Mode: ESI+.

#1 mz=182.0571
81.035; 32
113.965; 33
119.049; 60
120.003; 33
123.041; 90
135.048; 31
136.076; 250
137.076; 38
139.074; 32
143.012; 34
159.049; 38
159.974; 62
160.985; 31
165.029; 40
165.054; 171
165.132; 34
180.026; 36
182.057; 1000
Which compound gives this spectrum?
Neutral losses: NH3 to 165.029. Formula: undetermined. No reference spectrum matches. Retention 0.3 min.

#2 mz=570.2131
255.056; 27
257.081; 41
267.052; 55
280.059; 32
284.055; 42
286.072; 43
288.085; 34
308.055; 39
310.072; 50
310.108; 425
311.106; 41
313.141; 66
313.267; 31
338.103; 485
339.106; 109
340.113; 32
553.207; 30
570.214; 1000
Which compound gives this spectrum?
Tentative formulas, best first: C33H32NO8+ 0.74; C30H36NO8S+ 0.11. Top candidate: [M+H]+ of C33H31NO8. If C33H32NO8+: fragment formulas: 338.103 C19H16NO5+, 313.141 C19H21O4+, 311.106 C22H15O2+, 310.108 C18H16NO4+, 310.072 C17H12NO5+, 308.055 C17H10NO5+, 288.085 C15H14NO5+, 286.072 C15H12NO5+, 284.055 C15H10NO5+, 280.059 C16H10NO4+, 257.081 C15H13O4+. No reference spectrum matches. Retention 7.0 min.

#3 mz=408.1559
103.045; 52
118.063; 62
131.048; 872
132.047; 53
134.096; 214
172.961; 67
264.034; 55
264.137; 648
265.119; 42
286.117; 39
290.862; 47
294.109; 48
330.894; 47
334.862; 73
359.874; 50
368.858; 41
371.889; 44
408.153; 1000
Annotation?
Ion C25H23NNaO3+, likely [M+Na]+ of C25H23NO3; structure open. Retention 7.1 min.
Peak formulas, by exact mass: 118.063 C6H9NNa+; 131.048 C9H7O+; 134.096 C9H12N+; 264.137 C18H18NO+; 265.119 C16H18NaO2+; 286.117 C18H17NNaO+; 408.153 C25H23NNaO3+ (precursor)

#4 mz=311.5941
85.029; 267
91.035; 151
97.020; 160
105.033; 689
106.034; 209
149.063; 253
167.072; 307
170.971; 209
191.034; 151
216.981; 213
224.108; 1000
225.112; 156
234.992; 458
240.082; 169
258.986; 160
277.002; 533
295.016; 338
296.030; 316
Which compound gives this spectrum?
Low-mass fragments fit 85.029 C4H5O2+. Formula: undetermined. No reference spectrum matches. Retention 2.3 min.

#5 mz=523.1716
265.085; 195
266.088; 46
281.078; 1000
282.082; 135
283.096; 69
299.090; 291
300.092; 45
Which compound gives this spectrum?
Tentative formulas, best first: C27H27N2O9+ 0.19. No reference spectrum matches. Retention 6.5 min.

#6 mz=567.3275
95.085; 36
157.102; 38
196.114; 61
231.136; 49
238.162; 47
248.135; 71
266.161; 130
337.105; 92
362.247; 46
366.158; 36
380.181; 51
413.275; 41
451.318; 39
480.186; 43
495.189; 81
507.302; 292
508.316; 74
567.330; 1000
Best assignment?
Best ion formula, uncertain: C32H48NaO7+. Retention 6.7 min.
Peak formulas, by exact mass: 95.085 C7H11+; 337.105 C18H18NaO5+; 507.302 C30H44NaO5+ (C2H4O2 lost); 567.330 C32H48NaO7+ (precursor)

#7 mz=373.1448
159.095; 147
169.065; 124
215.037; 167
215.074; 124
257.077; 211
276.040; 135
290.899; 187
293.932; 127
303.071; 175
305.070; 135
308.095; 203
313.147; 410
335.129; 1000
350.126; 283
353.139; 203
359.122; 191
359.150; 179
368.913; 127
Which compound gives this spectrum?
Neutral losses: HF to 353.139. Formula: undetermined. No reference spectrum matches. Retention 7.1 min.

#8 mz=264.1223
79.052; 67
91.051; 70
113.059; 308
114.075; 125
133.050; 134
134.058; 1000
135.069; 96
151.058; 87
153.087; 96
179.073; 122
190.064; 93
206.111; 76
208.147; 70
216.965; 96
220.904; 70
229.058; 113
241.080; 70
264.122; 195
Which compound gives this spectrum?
Best ion formula, uncertain: C14H18NO4+. Retention 6.7 min.
Peak formulas, by exact mass: 113.059 C6H9O2+; 134.058 C8H8NO+; 264.122 C14H18NO4+ (precursor)

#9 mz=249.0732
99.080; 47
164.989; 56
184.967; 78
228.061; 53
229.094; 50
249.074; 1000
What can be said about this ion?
The ion is C11H14NaO5+. This ion alone may not settle the call. Retention 4.1 min.

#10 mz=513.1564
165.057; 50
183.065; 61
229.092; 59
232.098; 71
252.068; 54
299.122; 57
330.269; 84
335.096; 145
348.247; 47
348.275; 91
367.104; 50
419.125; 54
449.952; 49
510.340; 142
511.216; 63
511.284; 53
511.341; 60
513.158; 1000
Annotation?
The ion is C21H30NaO13+. This ion alone may not settle the call. Retention 2.3 min.

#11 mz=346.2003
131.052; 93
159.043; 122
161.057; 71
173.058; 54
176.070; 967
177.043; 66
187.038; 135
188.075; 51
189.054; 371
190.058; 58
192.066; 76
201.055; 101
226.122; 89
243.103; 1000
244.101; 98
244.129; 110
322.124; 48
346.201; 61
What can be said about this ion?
The ion is C20H28NO4+. Retention 7.2 min.
Peak formulas, by exact mass: 159.043 C10H7O2+; 173.058 C11H9O2+; 176.070 C10H10NO2+; 187.038 C11H7O3+; 189.054 C11H9O3+; 192.066 C10H10NO3+; 201.055 C12H9O3+; 226.122 C15H16NO+; 346.201 C20H28NO4+ (precursor)

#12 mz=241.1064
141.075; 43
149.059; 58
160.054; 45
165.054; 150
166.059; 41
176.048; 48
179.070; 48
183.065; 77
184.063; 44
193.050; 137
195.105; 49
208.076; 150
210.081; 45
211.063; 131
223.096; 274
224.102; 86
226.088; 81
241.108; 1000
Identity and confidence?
Best ion formula, uncertain: C12H17O5+. This scan alone may not settle the call. Retention 3.8 min.

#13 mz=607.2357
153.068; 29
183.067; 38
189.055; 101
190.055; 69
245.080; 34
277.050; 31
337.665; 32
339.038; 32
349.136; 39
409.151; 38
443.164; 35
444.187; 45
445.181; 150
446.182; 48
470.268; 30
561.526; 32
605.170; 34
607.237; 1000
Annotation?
Best ion formula, uncertain: C28H40NaO13+. This scan alone may not settle the call. Retention 2.2 min.
Peak formulas, by exact mass: 189.055 C11H9O3+; 245.080 C14H13O4+; 443.164 C22H28NaO8+; 445.181 C22H30NaO8+; 607.237 C28H40NaO13+ (precursor)

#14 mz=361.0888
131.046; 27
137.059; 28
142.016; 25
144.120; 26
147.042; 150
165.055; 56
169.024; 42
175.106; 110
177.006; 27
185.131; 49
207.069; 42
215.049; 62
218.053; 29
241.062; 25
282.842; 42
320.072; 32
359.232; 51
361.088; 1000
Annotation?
Best ion formula, uncertain: C16H18NaO8+. This scan alone may not settle the call. Retention 1.5 min.

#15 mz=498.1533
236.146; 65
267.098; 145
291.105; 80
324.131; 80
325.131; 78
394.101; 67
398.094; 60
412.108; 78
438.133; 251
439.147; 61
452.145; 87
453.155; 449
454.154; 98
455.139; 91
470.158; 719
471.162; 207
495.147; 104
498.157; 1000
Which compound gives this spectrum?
Neutral losses: CO to 470.158, CH2O2 to 452.145, C2H4O2 to 438.133. Tentative formulas, best first: C21H28N3O9S+ 0.12. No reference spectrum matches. Retention 6.8 min.

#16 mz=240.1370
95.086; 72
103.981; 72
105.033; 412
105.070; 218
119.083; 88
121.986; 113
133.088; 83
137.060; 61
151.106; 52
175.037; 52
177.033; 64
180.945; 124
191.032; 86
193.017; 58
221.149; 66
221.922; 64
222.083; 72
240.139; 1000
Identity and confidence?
Best ion formula, uncertain: C16H18NO+. This scan alone may not settle the call. Retention 5.1 min.

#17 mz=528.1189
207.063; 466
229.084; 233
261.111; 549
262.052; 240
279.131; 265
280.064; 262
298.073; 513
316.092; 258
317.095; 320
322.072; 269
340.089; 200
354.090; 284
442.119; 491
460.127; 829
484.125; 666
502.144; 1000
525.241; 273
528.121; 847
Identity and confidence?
Neutral losses: CO2 to 484.125, C3H2O3 to 442.119. Formula: undetermined. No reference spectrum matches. Retention 3.1 min.

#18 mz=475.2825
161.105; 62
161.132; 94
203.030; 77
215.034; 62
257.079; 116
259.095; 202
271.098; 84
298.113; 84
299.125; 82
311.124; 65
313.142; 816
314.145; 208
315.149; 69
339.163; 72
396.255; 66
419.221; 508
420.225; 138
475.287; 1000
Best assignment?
Neutral losses: C4H8 to 419.221. Tentative formulas, best first: C23H43N2O6S+ 0.12. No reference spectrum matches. Retention 11.4 min.

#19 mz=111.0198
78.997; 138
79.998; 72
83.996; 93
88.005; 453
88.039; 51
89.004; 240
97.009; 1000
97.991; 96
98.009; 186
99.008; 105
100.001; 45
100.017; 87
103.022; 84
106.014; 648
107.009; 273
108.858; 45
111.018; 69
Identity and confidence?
Formula: undetermined. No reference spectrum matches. Retention 13.2 min.

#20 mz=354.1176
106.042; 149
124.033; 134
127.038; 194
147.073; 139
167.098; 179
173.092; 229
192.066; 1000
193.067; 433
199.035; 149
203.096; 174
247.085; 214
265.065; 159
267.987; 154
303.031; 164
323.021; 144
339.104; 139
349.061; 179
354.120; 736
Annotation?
Best ion formula, uncertain: C16H20NO8+. This scan alone may not settle the call. Retention 2.1 min.

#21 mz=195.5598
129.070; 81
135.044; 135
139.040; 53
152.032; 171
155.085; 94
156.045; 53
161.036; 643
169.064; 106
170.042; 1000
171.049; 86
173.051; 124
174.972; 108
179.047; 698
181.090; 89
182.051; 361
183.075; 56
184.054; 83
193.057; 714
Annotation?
Formula: undetermined. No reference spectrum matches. Retention 5.6 min.

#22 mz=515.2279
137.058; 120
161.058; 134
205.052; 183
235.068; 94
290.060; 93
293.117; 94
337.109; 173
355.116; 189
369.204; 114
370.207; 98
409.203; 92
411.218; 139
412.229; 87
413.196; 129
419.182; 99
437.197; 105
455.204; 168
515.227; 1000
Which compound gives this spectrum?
Best ion formula, uncertain: C28H35O9+. Retention 3.5 min.
Peak formulas, by exact mass: 137.058 C8H9O2+; 161.058 C10H9O2+; 293.117 C19H17O3+; 355.116 C20H19O6+; 369.204 C23H29O4+; 409.203 C25H29O5+; 411.218 C25H31O5+; 413.196 C24H29O6+; 419.182 C26H27O5+ (C2H8O4 lost); 437.197 C26H29O6+ (C2H6O3 lost); 455.204 C26H31O7+ (C2H4O2 lost); 515.227 C28H35O9+ (precursor)

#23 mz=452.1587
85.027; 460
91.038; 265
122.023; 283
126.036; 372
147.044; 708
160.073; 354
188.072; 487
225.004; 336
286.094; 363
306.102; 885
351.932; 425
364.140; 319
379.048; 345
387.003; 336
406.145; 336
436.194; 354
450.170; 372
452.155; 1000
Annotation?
Neutral losses: C6H10O4 to 306.102. Low-mass fragments fit 91.038 C3H7O3+. Formula: undetermined. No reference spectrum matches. Retention 1.3 min.

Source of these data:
Sample origin: Citrus sinensis
Instrument: maXis 4G
Preparation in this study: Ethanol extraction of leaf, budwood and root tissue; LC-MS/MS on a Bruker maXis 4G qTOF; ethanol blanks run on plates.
Sample metadata: strain: Valencia scion; setting: orchard grove; material: Roots; extract: ethanol; genotype: rootstock Swingle; disease rating: 3.5
Title: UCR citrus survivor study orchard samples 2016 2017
